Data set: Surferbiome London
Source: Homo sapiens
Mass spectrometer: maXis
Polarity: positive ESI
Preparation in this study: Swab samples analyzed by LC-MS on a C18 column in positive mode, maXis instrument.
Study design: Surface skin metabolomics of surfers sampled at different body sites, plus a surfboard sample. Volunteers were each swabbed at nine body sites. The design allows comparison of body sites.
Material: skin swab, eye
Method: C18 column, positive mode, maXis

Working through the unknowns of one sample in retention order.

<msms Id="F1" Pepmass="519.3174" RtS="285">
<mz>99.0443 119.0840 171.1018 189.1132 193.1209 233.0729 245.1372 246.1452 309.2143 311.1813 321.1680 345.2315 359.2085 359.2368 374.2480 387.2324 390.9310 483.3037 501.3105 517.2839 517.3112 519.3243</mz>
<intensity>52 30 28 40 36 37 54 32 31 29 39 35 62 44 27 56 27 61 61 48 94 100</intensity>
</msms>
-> By mass alone: 171.1018 C9H15O3+, 99.0443 C5H7O2+.

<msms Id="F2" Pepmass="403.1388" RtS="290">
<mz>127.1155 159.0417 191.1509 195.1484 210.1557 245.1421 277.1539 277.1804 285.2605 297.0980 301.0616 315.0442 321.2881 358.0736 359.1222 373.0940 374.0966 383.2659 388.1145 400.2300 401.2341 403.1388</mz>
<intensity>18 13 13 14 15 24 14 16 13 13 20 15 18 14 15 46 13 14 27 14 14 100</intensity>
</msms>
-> Tentative composition C21H23O8+. Much of the strong signal is not assigned to this ion.

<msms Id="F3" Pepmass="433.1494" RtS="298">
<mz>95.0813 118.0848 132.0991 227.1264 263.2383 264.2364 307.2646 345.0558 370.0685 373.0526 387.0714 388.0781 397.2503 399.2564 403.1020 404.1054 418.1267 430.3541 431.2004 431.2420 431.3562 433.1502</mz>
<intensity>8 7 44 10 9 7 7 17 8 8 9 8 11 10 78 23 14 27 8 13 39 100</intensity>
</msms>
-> Tentative composition C22H25O9+.

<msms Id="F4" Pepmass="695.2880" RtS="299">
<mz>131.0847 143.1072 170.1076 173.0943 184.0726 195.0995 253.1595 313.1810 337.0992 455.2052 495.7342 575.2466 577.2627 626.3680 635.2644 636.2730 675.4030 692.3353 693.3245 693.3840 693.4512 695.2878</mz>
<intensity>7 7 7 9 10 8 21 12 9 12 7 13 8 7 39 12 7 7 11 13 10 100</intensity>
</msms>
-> Losses from the precursor: C2H4O2 to 635.2644. By mass alone: 131.0847 C10H11+.

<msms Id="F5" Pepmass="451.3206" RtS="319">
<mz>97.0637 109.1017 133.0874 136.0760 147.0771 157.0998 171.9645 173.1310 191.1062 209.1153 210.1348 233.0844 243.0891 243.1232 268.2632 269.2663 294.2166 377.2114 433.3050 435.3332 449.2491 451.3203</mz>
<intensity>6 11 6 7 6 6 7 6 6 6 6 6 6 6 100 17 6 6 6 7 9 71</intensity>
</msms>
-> Ion C22H47N2O5S+, likely [M+H]+ of C22H46N2O5S; structure open.
Annotated peaks: 97.0637 = C6H9O+ | 109.1017 = C8H13+ | 136.0760 = C8H10NO+ | 157.0998 = C12H13+ | 173.1310 = C13H17+ | 191.1062 = C12H15O2+ | 209.1153 = C12H17O3+ | 233.0844 = C10H17O4S+ | 243.1232 = C12H19O5+ | 268.2632 = C17H34NO+ | 433.3050 = C22H45N2O4S+ (H2O lost) | 451.3203 = precursor
Candidates for C22H46N2O5S [M+H]+, with the chance of each: CCCCCCCCCCCCCC(=O)NCCC[N+](C)(C)CC(O)CS(=O)(=O)[O-] 0.45 | other 0.55

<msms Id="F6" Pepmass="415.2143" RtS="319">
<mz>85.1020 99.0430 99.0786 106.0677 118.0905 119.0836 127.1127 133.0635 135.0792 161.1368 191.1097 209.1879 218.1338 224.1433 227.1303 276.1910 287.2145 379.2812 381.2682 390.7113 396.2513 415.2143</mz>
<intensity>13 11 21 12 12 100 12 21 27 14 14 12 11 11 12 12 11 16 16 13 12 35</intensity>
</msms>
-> Tentative composition C24H31O6+. This scan alone may not settle the call. Much of the strong signal is not assigned to this ion.

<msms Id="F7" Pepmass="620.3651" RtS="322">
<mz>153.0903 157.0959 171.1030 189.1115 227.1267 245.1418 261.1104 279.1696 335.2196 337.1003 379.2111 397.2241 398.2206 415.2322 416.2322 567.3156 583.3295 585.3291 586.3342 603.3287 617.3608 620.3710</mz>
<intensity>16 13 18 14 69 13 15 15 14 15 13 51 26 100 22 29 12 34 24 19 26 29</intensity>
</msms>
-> Tentative composition C30H54NO12+.
Annotated peaks: 153.0903 = C9H13O2+ | 171.1030 = C12H13N+• | 189.1115 = C9H17O4+ | 227.1267 = C12H19O4+ | 261.1104 = C15H17O4+ | 335.2196 = C20H31O4+ | 415.2322 = C21H35O8+ | 567.3156 = C30H47O10+ (2 H2O + NH3 lost) | 583.3295 = C30H49NO10+• | 586.3342 = C30H50O11+•

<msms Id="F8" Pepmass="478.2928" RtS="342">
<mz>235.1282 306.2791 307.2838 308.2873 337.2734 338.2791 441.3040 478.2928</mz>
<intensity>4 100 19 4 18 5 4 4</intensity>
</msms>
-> Likely the lipid LPE 18:2 (C23H44NO7P, [M+H]+).
Annotated peaks: 306.2791 = C20H36NO+ | 337.2734 = C21H37O3+ | 478.2928 = precursor

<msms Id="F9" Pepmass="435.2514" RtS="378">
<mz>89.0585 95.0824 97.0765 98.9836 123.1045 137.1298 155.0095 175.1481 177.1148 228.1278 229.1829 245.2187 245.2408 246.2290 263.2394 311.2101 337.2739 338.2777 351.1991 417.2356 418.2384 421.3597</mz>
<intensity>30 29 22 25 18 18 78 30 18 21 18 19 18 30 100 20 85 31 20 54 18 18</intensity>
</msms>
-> Tentative composition C21H40O7P+.

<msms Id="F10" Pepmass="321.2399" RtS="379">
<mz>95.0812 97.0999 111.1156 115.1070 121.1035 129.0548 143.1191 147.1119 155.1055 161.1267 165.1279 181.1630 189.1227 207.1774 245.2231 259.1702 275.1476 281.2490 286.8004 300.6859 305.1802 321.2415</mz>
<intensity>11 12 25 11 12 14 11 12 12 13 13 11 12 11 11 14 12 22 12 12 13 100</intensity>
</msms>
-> By mass alone: 129.0548 C6H9O3+, 111.1156 C8H15+, 97.0999 C7H13+.

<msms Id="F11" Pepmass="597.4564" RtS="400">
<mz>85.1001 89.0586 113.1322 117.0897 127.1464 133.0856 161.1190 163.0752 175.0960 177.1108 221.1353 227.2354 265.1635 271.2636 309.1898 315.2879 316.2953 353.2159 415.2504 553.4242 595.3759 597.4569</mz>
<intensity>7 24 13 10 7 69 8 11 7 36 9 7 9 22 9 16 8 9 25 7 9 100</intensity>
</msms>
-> Ion C31H65O10+, likely [M+H]+ of C31H64O10; structure open.
Annotated peaks: 85.1001 = C6H13+ | 89.0586 = C4H9O2+ | 113.1322 = C8H17+ | 117.0897 = C6H13O2+ | 133.0856 = C6H13O3+ | 163.0752 = C10H11O2+ | 175.0960 = C8H15O4+ | 177.1108 = C8H17O4+ | 227.2354 = C15H31O+ | 265.1635 = C12H25O6+ | 271.2636 = C17H35O2+ | 309.1898 = C14H29O7+ | 315.2879 = C19H39O3+ | 353.2159 = C16H33O8+ | 415.2504 = C18H39O10+ | 597.4569 = precursor
Candidates for C31H64O10 [M+H]+, with the chance of each: CCCCCCCCCCCCCOCCOCCOCCOCCOCCOCCOCCOCCOCCO 0.35 | CCCCCCCCCCC(C)COCCOCCOCCOCCOCCOCCOCCOCCOCCO 0.04 | CC(C)CCCCCCCCCCOCCOCCOCCOCCOCCOCCOCCOCCOCCO 0.04 | CCCCCCCC(CCCCC)OCCOCCOCCOCCOCCOCCOCCOCCOCCO 0.03 | other 0.54

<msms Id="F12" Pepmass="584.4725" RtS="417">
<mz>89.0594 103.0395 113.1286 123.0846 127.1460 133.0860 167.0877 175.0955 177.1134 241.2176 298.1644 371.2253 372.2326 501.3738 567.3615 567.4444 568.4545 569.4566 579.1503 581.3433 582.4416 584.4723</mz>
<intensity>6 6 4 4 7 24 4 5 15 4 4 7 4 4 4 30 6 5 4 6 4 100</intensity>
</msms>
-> Tentative composition C30H66NO9+.

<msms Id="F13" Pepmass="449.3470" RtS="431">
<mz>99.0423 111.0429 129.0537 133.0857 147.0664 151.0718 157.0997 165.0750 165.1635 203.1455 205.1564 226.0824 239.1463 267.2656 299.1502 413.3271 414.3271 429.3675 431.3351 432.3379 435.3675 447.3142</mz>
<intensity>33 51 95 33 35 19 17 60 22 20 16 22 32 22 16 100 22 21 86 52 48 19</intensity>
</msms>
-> Tentative composition C24H49O7+.

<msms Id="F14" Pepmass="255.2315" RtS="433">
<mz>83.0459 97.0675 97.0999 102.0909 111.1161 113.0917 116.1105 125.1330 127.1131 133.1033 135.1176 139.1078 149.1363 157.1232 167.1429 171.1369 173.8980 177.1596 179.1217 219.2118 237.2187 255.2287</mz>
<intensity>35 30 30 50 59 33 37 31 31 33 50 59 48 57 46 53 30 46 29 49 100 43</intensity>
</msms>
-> Ion formula C16H31O2+; adduct and structure open. Much of the strong signal is not assigned to this ion.

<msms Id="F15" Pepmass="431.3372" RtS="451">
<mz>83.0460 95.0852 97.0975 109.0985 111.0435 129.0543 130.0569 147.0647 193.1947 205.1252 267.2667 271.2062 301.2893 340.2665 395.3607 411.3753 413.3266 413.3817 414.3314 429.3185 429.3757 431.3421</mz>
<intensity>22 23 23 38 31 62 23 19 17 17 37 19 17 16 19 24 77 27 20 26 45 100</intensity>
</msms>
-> By mass alone: 129.0543 C6H9O3+, 95.0852 C7H11+.

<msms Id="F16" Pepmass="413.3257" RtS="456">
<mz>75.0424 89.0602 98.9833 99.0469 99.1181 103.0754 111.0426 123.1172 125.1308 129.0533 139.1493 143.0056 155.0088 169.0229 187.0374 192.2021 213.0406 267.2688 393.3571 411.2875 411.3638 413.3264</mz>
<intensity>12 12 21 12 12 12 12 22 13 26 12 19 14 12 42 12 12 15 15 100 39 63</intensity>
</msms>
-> By mass alone: 169.0229 C6H5N2O4+, 123.1172 C9H15+, 103.0754 C5H11O2+, 89.0602 C4H9O2+.

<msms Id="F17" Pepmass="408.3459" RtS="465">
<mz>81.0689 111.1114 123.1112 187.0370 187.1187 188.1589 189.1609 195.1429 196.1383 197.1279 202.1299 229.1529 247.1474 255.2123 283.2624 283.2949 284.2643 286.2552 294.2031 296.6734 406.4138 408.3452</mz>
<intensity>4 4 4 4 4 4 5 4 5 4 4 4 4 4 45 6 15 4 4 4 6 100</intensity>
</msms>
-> Tentative composition C23H47NNaO3+. This ion alone may not settle the call.
Annotated peaks: 81.0689 = C6H9+ | 283.2624 = C18H35O2+ | 294.2031 = C15H29NNaO3+ | 408.3452 = precursor

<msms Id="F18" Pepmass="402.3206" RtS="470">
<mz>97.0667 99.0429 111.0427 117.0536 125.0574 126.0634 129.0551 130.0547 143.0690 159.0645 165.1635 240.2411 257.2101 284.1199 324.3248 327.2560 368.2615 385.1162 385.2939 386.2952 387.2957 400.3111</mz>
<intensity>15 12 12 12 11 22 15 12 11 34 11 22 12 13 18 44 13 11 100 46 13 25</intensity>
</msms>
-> By mass alone: 165.1635 C12H21+, 129.0551 C6H9O3+, 117.0536 C5H9O3+.

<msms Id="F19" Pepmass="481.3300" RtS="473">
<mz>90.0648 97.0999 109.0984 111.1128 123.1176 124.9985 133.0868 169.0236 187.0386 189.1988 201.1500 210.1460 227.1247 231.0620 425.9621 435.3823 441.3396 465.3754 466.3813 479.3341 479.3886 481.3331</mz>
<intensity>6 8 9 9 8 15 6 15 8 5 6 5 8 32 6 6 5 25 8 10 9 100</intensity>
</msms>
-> By mass alone: 169.0236 C6H5N2O4+, 97.0999 C7H13+.

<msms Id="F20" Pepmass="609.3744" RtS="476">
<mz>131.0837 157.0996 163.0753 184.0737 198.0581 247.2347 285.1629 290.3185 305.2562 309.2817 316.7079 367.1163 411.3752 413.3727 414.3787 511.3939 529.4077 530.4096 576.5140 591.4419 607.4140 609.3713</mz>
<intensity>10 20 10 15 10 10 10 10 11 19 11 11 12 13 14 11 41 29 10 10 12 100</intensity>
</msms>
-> Losses from the precursor: HPO3 to 529.4077, H3PO4 to 511.3939.

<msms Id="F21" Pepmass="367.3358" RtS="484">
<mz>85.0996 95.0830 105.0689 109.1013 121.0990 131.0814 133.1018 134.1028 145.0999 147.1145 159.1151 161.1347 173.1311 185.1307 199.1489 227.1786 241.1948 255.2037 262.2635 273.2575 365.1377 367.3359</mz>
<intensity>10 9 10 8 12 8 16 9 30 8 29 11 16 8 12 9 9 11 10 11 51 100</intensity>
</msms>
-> Ion formula C27H43+; adduct and structure open.

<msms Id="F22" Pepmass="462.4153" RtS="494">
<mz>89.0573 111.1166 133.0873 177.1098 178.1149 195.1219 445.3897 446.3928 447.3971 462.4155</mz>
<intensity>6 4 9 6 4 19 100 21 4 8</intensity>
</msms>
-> Tentatively 2-[2-[2-(2-octadec-9-enoxyethoxy)ethoxy]ethoxy]ethanol, CCCCCCCCC=CCCCCCCCCOCCOCCOCCOCCO or a related isomer (C26H52O5, [M+NH4]+).
Annotated peaks: 111.1166 = C8H15+ | 195.1219 = C8H19O5+ | 445.3897 = C26H53O5+ (NH3 lost) | 462.4155 = precursor
Candidates for C26H52O5 [M+NH4]+, with the chance of each: 2-[2-[2-(2-octadec-9-enoxyethoxy)ethoxy]ethoxy]ethanol, CCCCCCCCC=CCCCCCCCCOCCOCCOCCOCCO 0.64 | other 0.36
